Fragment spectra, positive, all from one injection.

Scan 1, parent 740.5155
m/z 723.565 (1)
m/z 722.523 (8)
m/z 721.582 (2)
m/z 683.483 (14) C37H67N2O9+
m/z 682.495 (100) C37H68N3O8+
m/z 672.483 (2)
m/z 654.548 (2)
m/z 555.369 (5)
m/z 473.330 (2)
m/z 455.467 (1)
m/z 228.134 (3)
m/z 210.122 (12)
Which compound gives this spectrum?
Tentative composition C38H70N5O9+. This ion alone may not settle the call. Observed at 425 s.

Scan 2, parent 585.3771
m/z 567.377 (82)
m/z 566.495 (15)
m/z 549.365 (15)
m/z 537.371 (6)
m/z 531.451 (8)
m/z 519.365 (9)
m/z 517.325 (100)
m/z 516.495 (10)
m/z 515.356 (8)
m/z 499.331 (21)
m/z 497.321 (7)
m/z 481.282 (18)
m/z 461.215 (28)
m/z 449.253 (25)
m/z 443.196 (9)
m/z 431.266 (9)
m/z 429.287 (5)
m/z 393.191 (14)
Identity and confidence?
Composition C35H53O7+; not identified further. This scan alone may not settle the call. Some main peaks are unassigned, so the spectrum may be mixed. Observed at 424 s.

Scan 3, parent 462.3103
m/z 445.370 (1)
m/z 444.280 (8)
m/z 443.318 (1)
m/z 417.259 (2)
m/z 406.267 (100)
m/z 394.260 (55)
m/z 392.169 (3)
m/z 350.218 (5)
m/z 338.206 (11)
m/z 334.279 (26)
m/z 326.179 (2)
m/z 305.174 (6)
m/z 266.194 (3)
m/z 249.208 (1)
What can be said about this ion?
Composition C29H40N3O2+; not identified further. This scan alone may not settle the call. Some main peaks are unassigned, so the spectrum may be mixed. Observed at 411 s.

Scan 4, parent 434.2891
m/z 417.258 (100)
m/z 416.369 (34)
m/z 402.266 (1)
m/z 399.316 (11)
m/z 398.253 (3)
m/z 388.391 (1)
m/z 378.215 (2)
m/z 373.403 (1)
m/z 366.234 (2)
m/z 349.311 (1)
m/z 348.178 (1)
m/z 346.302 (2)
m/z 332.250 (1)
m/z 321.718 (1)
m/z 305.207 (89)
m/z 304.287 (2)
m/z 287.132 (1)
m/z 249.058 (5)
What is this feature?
Tentative composition C25H40NO5+. This scan alone may not settle the call. Some main peaks are unassigned, so the spectrum may be mixed. Observed at 407 s.

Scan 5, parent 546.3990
m/z 529.373 (5) C29H53O8+
m/z 403.232 (15) C20H35O8+
m/z 359.206 (5) C18H31O7+
m/z 335.258 (7)
m/z 315.180 (5) C16H27O6+
m/z 291.231 (81) C19H31O2+
m/z 273.221 (5) C19H29O+
m/z 247.205 (48) C17H27O+
m/z 221.139 (3)
m/z 209.117 (22) C12H17O3+
m/z 191.107 (5) C12H15O2+
m/z 177.112 (26)
m/z 165.091 (43) C10H13O2+
m/z 163.112 (3)
m/z 149.096 (5) C10H13O+
m/z 147.080 (13) C10H11O+
m/z 133.086 (100)
m/z 121.065 (32) C8H9O+
Best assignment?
Tentatively CCCCCCCCCc1ccc(OCCOCCOCCOCCOCCOCCOCCO)cc1 or a related isomer (C29H52O8, [M+NH4]+). Observed at 408 s.
Ranked candidates for C29H52O8 [M+NH4]+: CCCCCCCCCc1ccc(OCCOCCOCCOCCOCCOCCOCCO)cc1, p=0.21; CCCCCCC(C)(C)c1ccc(OCCOCCOCCOCCOCCOCCOCCO)cc1, p=0.17; other, p=0.62

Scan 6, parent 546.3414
m/z 335.185 (9) C19H27O5+
m/z 189.112 (17) C9H17O4+
m/z 184.073 (15) C9H12O4+•
m/z 171.101 (46) C9H15O3+
m/z 165.091 (11) C10H13O2+
m/z 153.091 (27) C9H13O2+
m/z 149.096 (6) C10H13O+
m/z 147.080 (100) C10H11O+
m/z 135.080 (4) C9H11O+
m/z 133.101 (6) C10H13+
m/z 133.086 (4)
m/z 129.091 (5) C7H13O2+
m/z 127.075 (5) C7H11O2+
m/z 125.096 (4) C8H13O+
m/z 123.080 (3)
m/z 111.080 (19) C7H11O+
m/z 109.065 (4)
m/z 93.070 (3)
Identity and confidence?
Tentative composition C31H48NO7+. Observed at 435 s.

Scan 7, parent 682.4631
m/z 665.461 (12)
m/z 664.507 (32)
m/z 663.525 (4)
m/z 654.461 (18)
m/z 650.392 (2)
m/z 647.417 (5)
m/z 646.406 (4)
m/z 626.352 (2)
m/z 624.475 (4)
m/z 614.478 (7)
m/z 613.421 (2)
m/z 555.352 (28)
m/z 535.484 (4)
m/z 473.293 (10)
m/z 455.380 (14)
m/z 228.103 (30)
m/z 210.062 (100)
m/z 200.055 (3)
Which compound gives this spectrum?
Composition C36H64N3O9+; not identified further. This scan alone may not settle the call. Observed at 432 s.

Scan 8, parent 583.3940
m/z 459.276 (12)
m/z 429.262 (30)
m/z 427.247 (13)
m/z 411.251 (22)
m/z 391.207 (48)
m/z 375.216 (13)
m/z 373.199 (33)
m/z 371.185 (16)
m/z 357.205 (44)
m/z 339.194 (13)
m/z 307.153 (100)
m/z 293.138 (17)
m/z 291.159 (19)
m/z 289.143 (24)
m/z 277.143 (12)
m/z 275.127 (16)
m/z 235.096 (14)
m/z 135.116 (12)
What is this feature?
Low-mass fragments fit 135.116 C10H15+. Observed at 428 s.

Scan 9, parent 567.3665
m/z 567.366 (22) C35H51O6+ precursor
m/z 499.304 (31) C30H43O6+
m/z 481.294 (19) C30H41O5+
m/z 443.242 (20) C26H35O6+
m/z 431.242 (17) C25H35O6+
m/z 427.246 (11) C26H35O5+
m/z 413.231 (39) C25H33O5+
m/z 395.220 (11) C25H31O4+
m/z 375.179 (100) C21H27O6+
m/z 373.200 (18) C22H29O5+
m/z 359.185 (11) C21H27O5+
m/z 357.170 (23) C21H25O5+
m/z 355.190 (24) C22H27O4+
m/z 295.117 (41) C15H19O6+
m/z 293.138 (32) C16H21O5+
m/z 277.143 (17) C16H21O4+
m/z 275.127 (24) C16H19O4+
m/z 237.075 (14) C12H13O5+
Identity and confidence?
Ion C35H51O6+, likely [M+H]+ of C35H50O6; structure open. Observed at 433 s.

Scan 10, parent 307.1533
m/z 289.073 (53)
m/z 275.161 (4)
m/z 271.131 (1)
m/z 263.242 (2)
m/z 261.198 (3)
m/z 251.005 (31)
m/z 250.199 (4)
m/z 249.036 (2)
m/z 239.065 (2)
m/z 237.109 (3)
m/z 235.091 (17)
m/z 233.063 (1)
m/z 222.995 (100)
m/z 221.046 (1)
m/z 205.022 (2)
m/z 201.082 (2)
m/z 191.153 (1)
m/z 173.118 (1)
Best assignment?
Composition C17H23O5+; not identified further. This scan alone may not settle the call. Some main peaks are unassigned, so the spectrum may be mixed. Observed at 409 s.

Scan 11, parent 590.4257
m/z 447.259 (6) C22H39O9+
m/z 335.258 (6)
m/z 291.231 (84) C19H31O2+
m/z 289.252 (3)
m/z 273.221 (5) C19H29O+
m/z 247.205 (52) C17H27O+
m/z 221.138 (4)
m/z 209.117 (15) C12H17O3+
m/z 191.106 (6) C12H15O2+
m/z 177.112 (24)
m/z 167.106 (3)
m/z 165.091 (34) C10H13O2+
m/z 163.111 (4) C11H15O+
m/z 149.096 (7) C10H13O+
m/z 147.080 (13) C10H11O+
m/z 133.086 (100)
m/z 131.070 (5) C6H11O3+
m/z 121.065 (22) C8H9O+
Annotation?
Tentatively CCCCCCCCCc1ccc(OCCOCCOCCOCCOCCOCCOCCOCCO)cc1 or a related isomer (C31H56O9, [M+NH4]+). Observed at 410 s.
Ranked candidates for C31H56O9 [M+NH4]+: CCCCCCCCCc1ccc(OCCOCCOCCOCCOCCOCCOCCOCCO)cc1, p=0.32; CCCCCCC(C)(C)c1ccc(OCCOCCOCCOCCOCCOCCOCCOCCO)cc1, p=0.06; CCC(C)CCC(CC)c1ccc(OCCOCCOCCOCCOCCOCCOCCOCCO)cc1, p=0.04; CCCCC(CCCC)c1ccc(OCCOCCOCCOCCOCCOCCOCCOCCO)cc1, p=0.04; CCCCCC(C)(CC)c1ccc(OCCOCCOCCOCCOCCOCCOCCOCCO)cc1, p=0.03; other, p=0.51

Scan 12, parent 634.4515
m/z 491.283 (3)
m/z 335.257 (4) C21H35O3+
m/z 291.231 (80) C19H31O2+
m/z 273.221 (7) C19H29O+
m/z 247.205 (49) C17H27O+
m/z 221.138 (4)
m/z 209.117 (10) C12H17O3+
m/z 193.122 (3)
m/z 191.106 (5) C12H15O2+
m/z 177.112 (24) C8H17O4+
m/z 175.096 (3)
m/z 165.091 (25) C10H13O2+
m/z 163.112 (4)
m/z 149.096 (5) C10H13O+
m/z 147.080 (11) C10H11O+
m/z 133.086 (100) C6H13O3+
m/z 131.070 (7) C6H11O3+
m/z 121.064 (17) C8H9O+
Which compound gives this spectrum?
[M+NH4]+ of C33H60O10; best candidate, uncertain: Nonoxynol-9, CCCCCCCCCc1ccc(OCCOCCOCCOCCOCCOCCOCCOCCOCCO)cc1. Observed at 404 s.
Ranked candidates for C33H60O10 [M+NH4]+: Nonoxynol-9, CCCCCCCCCc1ccc(OCCOCCOCCOCCOCCOCCOCCOCCOCCO)cc1, p=0.52; CCC(C)CCC(CC)c1ccc(OCCOCCOCCOCCOCCOCCOCCOCCOCCO)cc1, p=0.07; CCC(C)CC(C)(CC)c1ccc(OCCOCCOCCOCCOCCOCCOCCOCCOCCO)cc1, p=0.06; CCCCCCC(C)(C)c1ccc(OCCOCCOCCOCCOCCOCCOCCOCCOCCO)cc1, p=0.05; other, p=0.30

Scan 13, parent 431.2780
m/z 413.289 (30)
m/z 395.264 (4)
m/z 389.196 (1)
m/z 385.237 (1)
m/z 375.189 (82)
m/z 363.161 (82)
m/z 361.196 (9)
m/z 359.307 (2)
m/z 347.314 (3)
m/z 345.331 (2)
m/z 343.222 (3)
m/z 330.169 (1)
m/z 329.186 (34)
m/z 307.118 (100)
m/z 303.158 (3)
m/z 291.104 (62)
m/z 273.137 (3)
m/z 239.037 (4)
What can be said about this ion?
Composition C26H39O5+; not identified further. This scan alone may not settle the call. Some main peaks are unassigned, so the spectrum may be mixed. Observed at 414 s.

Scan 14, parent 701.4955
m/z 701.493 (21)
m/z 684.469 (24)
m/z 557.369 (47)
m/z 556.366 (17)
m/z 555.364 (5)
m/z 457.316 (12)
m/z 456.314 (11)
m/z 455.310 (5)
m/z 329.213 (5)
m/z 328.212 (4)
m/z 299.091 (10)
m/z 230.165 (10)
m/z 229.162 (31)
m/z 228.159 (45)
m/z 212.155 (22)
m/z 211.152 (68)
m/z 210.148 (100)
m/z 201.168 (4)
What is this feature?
Likely Enniatin A, CCC(C)C1C(=O)OC(C(C)C)C(=O)N(C)C(C(C)CC)C(=O)OC(C(C)C)C(=O)N(C)C(C(C)CC)C(=O)OC(C(C)C)C(=O)N1C or a close isomer (C36H63N3O9, [M+NH4]+). What was isolated is the M+2 isotope of that ion. Observed at 426 s.

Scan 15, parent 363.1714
m/z 363.172 (17) C20H28O4P+ precursor
m/z 345.206 (3)
m/z 307.152 (4)
m/z 307.109 (77) C16H20O4P+
m/z 291.159 (3)
m/z 289.143 (3)
m/z 251.046 (100) C12H12O4P+
Which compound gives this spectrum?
Tentative composition C20H28O4P+. Observed at 420 s.
Ranked candidates for C20H27O4P [M+H]+: bis(4-tert-butylphenyl) hydrogen phosphate, CC(C)(C)c1ccc(OP(=O)(O)Oc2ccc(C(C)(C)C)cc2)cc1, p=0.17; dibutyl (4-phenylphenyl) phosphate, CCCCOP(=O)(OCCCC)Oc1ccc(-c2ccccc2)cc1, p=0.06; bis(2-tert-butylphenyl) hydrogen phosphate, CC(C)(C)c1ccccc1OP(=O)(O)Oc1ccccc1C(C)(C)C, p=0.03; other, p=0.74

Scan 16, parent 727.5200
m/z 682.463 (7) C36H64N3O9+
m/z 555.363 (33) C29H51N2O8+
m/z 527.369 (1)
m/z 455.310 (16) C24H43N2O6+
m/z 428.263 (5) C22H38NO7+
m/z 355.259 (1)
m/z 328.211 (12) C17H30NO5+
m/z 228.159 (48) C12H22NO3+
m/z 210.148 (100) C12H20NO2+
m/z 200.164 (7) C11H22NO2+
m/z 182.154 (1)
m/z 100.112 (5) C6H14N+
Annotation?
Tentative composition C38H71N4O9+. Observed at 425 s.

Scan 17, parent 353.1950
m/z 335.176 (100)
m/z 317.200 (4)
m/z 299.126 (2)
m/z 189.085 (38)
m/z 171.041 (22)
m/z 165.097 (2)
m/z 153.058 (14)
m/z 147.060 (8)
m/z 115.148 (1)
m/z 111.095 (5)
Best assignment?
Composition C19H29O6+; not identified further. This scan alone may not settle the call. Some main peaks are unassigned, so the spectrum may be mixed. Observed at 437 s.

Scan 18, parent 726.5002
m/z 726.502 (15) C37H68N5O9+ precursor
m/z 668.448 (19) C35H62N3O9+
m/z 555.364 (14)
m/z 541.348 (36) C28H49N2O8+
m/z 455.311 (6) C24H43N2O6+
m/z 441.295 (15) C23H41N2O6+
m/z 428.264 (3)
m/z 414.247 (2)
m/z 328.211 (8)
m/z 314.196 (6)
m/z 239.091 (2)
m/z 228.159 (42) C12H22NO3+
m/z 223.096 (2)
m/z 214.143 (20) C11H20NO3+
m/z 210.148 (100) C12H20NO2+
m/z 200.164 (4) C11H22NO2+
m/z 196.133 (40) C11H18NO2+
m/z 100.112 (3)
Which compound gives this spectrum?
Tentative composition C37H68N5O9+. This ion alone may not settle the call. Observed at 407 s.

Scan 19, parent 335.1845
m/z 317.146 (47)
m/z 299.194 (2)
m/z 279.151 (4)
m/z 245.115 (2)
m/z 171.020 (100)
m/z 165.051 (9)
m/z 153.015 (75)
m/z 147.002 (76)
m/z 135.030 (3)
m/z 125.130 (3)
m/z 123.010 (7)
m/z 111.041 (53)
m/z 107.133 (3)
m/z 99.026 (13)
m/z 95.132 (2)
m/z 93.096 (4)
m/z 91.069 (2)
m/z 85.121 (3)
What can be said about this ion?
Composition C19H27O5+; not identified further. This ion alone may not settle the call. Some main peaks are unassigned, so the spectrum may be mixed. Observed at 433 s.

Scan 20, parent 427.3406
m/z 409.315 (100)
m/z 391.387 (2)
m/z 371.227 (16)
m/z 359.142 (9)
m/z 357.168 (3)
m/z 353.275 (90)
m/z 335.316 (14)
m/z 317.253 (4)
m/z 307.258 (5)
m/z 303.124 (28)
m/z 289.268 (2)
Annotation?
Tentative composition C25H47O5+. This scan alone may not settle the call. Some main peaks are unassigned, so the spectrum may be mixed. Observed at 416 s.

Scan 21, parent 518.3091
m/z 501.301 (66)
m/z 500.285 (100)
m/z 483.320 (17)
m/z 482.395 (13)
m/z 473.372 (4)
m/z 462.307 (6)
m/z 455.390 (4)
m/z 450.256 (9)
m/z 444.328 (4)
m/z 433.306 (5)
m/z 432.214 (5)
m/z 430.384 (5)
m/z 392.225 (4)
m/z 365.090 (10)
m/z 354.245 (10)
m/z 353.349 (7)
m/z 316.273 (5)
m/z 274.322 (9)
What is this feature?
Tentative composition C29H44NO7+. This ion alone may not settle the call. Some main peaks are unassigned, so the spectrum may be mixed. Observed at 431 s.

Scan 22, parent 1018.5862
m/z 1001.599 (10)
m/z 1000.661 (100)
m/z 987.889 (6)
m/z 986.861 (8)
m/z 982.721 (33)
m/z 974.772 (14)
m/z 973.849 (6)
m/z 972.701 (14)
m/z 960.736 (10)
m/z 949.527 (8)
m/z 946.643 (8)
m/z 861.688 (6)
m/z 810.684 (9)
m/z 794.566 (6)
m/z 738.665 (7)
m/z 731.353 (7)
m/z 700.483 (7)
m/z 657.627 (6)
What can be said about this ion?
Tentative composition C58H84NO14+. This ion alone may not settle the call. Observed at 435 s.

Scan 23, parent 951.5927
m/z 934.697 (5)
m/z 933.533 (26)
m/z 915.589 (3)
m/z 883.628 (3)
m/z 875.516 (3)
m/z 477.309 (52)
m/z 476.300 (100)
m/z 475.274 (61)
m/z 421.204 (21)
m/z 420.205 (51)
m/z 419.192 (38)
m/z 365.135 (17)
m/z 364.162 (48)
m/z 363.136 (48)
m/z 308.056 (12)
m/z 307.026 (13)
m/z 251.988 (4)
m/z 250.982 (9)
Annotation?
Tentative composition C56H87O8P2+. What was isolated is the M+2 isotope of that ion. Observed at 422 s.

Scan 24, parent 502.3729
m/z 485.347 (8) C27H49O7+
m/z 359.206 (47) C18H31O7+
m/z 335.258 (4)
m/z 315.179 (7) C16H27O6+
m/z 291.231 (83)
m/z 273.221 (3)
m/z 271.154 (9) C14H23O5+
m/z 253.143 (2)
m/z 247.205 (47) C17H27O+
m/z 209.117 (29) C12H17O3+
m/z 191.106 (4)
m/z 177.112 (26)
m/z 165.091 (71) C10H13O2+
m/z 163.112 (2)
m/z 149.096 (4) C10H13O+
m/z 147.080 (12) C10H11O+
m/z 133.086 (100)
m/z 121.065 (47) C8H9O+
Annotation?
Tentatively CCCCCCCCCc1ccc(OCCOCCOCCOCCOCCOCCO)cc1 or a related isomer (C27H48O7, [M+NH4]+). Class: Benzene and substituted derivatives. Observed at 416 s.
Ranked candidates for C27H48O7 [M+NH4]+: CCCCCCCCCc1ccc(OCCOCCOCCOCCOCCOCCO)cc1, p=0.37; CCCCCCC(C)(C)c1ccc(OCCOCCOCCOCCOCCOCCO)cc1, p=0.29; CCC(C)CCC(CC)c1ccc(OCCOCCOCCOCCOCCOCCO)cc1, p=0.04; other, p=0.30

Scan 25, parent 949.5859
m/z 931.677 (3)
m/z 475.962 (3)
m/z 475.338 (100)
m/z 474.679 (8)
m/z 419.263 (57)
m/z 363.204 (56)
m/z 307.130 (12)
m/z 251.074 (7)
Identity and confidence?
Tentative composition C56H87O8P2+. This scan alone may not settle the call. Observed at 418 s.

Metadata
Source given for the study: soil microbial community
MS platform: LTQ Orbitrap Velos Pro
This injection: method: LC-MS/MS positive mode, reversed-phase lipidomics; material: arid grassland soil; time: 180 min after wet-up; treatment: rewetting with water to 19% gravimetric water
Title: Influence of drought and wet-up on the soil lipidome (PNNL Soils SFA)
